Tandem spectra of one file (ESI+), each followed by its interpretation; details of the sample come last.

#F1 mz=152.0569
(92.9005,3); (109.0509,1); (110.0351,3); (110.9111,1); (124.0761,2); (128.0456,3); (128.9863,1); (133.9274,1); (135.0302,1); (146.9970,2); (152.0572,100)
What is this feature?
Fragment formulas: 135.0302 C5H3N4O+, 110.0351 C4H4N3O+, 109.0509 C4H5N4+. Composition C5H6N5O+; not identified further. Elutes at 20 s.

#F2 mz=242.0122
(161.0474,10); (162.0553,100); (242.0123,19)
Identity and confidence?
C9H8NO5S+; most likely C9H7NO5S as [M+H]+. No structure assigned. (p = 0.99). Elutes at 100 s.
Possible structures for C9H7NO5S [M+H]+ (probability): (8-hydroxyquinolin-5-yl) hydrogen sulfate, O=S(=O)(O)Oc1ccc(O)c2ncccc12 (0.12); not listed (0.88)

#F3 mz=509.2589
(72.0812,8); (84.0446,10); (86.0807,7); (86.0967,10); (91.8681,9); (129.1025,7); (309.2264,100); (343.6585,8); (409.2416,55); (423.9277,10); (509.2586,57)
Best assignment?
Ion formula probably C22H38N4NaO8+. This ion alone may not settle the call. (p = 0.71). Elutes at 150 s.

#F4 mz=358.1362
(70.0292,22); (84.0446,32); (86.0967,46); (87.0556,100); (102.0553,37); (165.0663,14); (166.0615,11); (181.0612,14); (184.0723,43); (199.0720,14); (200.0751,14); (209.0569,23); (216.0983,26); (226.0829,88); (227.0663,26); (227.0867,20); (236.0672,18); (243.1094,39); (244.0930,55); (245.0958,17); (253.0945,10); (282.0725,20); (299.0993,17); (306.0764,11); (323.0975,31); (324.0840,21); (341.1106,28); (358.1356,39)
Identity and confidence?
Tentative formulas, best first: C13H20N5O7+ (83% of fragment height). The first would be C13H19N5O7 as [M+H]+. Precursor loses NH3 to 341.1106. Fragments with one fitting formula: 102.0553 C4H8NO2+, 87.0556 C3H7N2O+, 86.0967 C5H12N+, 84.0446 C4H6NO+, 70.0292 C3H4NO+. Elutes at 169 s.

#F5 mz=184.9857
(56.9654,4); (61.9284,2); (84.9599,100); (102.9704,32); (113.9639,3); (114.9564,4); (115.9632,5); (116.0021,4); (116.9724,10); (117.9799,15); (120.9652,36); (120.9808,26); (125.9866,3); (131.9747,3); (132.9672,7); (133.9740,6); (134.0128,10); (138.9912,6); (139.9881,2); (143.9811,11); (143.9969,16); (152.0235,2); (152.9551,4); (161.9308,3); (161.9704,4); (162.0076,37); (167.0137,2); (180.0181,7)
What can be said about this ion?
Likely inorganic or metal-containing ion. (p = 0.80). Elutes at 724 s.

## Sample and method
Organism listed for the study: Bacteria
Mass spectrometer: Q Exactive
Treatment: iron added
Strain: JB232
Dataset: Cheese culture extracts 20190516
MassIVE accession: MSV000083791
